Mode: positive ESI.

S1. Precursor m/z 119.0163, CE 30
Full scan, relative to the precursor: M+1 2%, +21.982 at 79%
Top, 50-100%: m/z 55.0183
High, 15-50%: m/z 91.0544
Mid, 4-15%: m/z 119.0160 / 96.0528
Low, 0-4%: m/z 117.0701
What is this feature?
Composition C4H7O2S+; not identified further. A better scan would help confirm this. Observed at 5.9 min.
Assigned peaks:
  55.0183 C3H3O+ loss of CH4OS
  119.0160 C4H7O2S+ (precursor)
Ranked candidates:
  3-methylsulfinylpropanoic acid, C[S+]([O-])CCC(=O)O as [M+H-H2O]+ (20%)
  methylsulfanyl prop-2-enoate, C=CC(=O)OSC as [M+H]+ (5%)
  not listed (75%)

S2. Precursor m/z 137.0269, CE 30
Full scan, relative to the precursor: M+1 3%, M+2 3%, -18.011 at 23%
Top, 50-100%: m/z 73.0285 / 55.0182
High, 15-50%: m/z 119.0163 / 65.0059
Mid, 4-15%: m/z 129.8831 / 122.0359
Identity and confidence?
Likely 3-methylsulfinylpropanoic acid, C[S+]([O-])CCC(=O)O (C4H8O3S, [M+H]+). Likely class: Sulfoxides. Observed at 5.9 min.
Assigned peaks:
  55.0182 C3H3O+ loss of CH6O2S
  65.0059 CH5OS+ loss of C3H4O2
  73.0285 C3H5O2+ loss of CH4OS
  119.0163 C4H7O2S+ loss of H2O
Ranked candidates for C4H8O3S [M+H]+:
  3-methylsulfinylpropanoic acid, C[S+]([O-])CCC(=O)O (72%)
  not listed (28%)

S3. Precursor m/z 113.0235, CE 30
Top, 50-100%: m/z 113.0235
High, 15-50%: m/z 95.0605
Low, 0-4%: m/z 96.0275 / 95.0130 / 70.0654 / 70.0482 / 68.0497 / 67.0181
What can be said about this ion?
Composition C5H5O3+; not identified further. A better scan would help confirm this. The spectrum may be mixed. Observed at 5.8 min.

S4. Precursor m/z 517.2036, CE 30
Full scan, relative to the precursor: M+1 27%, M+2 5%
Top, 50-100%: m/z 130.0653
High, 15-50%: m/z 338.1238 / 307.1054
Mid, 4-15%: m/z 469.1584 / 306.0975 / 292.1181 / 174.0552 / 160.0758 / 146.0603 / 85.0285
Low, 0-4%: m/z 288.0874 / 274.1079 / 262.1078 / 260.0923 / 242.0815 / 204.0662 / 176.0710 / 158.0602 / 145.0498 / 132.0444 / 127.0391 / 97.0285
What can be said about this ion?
Tentatively O=C(O)Cc1cn(C2OC(CO)C(O)C(O)C2OC2OC(CO)C(O)C(O)C2O)c2ccccc12 or a related isomer (C22H29NO12, [M+NH4]+). Observed at 5.8 min.
Assigned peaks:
  85.0285 C4H5O2+
  130.0653 C9H8N+
  146.0603 C9H8NO+
  160.0758 C10H10NO+
  174.0552 C10H8NO2+
  292.1181 C15H18NO5+
  306.0975 C15H16NO6+
  307.1054 C15H17NO6+•
  338.1238 C16H20NO7+

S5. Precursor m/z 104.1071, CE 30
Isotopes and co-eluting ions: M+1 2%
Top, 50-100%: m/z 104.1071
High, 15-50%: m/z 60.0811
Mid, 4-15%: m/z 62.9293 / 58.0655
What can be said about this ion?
[M]+ of C5H14NO; probably Choline, C[N+](C)(C)CCO or a near isomer. Likely class: Organonitrogen compounds. Observed at 5.8 min.
Assigned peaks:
  58.0655 C3H8N+ loss of C2H6O
  60.0811 C3H10N+ loss of C2H4O
  104.1071 C5H14NO+ (precursor)
Ranked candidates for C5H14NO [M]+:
  Choline, C[N+](C)(C)CCO (46%)
  not listed (54%)

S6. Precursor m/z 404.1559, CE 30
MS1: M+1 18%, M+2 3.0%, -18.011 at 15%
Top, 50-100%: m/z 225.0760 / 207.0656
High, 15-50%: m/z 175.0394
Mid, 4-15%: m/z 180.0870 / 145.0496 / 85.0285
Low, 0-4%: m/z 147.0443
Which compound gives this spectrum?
Tentatively Sinapic acid O-glucoside, COc1cc(C=CC(=O)O)cc(OC)c1OC1OC(CO)C(O)C(O)C1O or a related isomer (C17H22O10, [M+NH4]+). Likely class: Organooxygen compounds. Observed at 5.9 min.
Assigned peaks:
  85.0285 C4H5O2+
  145.0496 C6H9O4+
  175.0394 C10H7O3+
  180.0870 C6H14NO5+
  207.0656 C11H11O4+
  225.0760 C11H13O5+
Ranked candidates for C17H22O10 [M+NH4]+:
  Sinapic acid O-glucoside, COc1cc(C=CC(=O)O)cc(OC)c1OC1OC(CO)C(O)C(O)C1O (26%)
  Sinapoylhexoside, COc1cc(C=CC(=O)OC2OC(CO)C(O)C(O)C2O)cc(OC)c1O (26%)
  not listed (48%)

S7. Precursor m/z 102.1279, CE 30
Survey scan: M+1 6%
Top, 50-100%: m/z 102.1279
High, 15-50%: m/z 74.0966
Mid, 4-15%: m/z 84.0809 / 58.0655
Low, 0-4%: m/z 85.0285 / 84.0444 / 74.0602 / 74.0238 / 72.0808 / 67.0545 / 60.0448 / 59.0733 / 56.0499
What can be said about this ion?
[M+H]+ of C6H15N; best candidate, uncertain: Triethylamine, CCN(CC)CC. Likely class: Organonitrogen compounds. Observed at 5.8 min.
Assigned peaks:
  58.0655 C3H8N+ loss of C3H8
  72.0808 C4H10N+ loss of C2H6
  74.0966 C4H12N+ loss of C2H4
  102.1279 C6H16N+ (precursor)
Ranked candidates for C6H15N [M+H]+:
  Triethylamine, CCN(CC)CC (52%)
  not listed (48%)

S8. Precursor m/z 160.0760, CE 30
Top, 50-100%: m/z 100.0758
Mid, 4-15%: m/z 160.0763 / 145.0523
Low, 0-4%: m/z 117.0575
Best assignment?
Composition C10H10NO+; not identified further. The spectrum may be mixed. Observed at 5.9 min.

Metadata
Source: Arabidopsis thaliana
MS platform: Thermo Q Exactive HF hybrid Orbitrap
Material: plant tissue
Method: HILIC amide, positive mode
Data set: Arabidopsis Nit1 knockout metabolomics
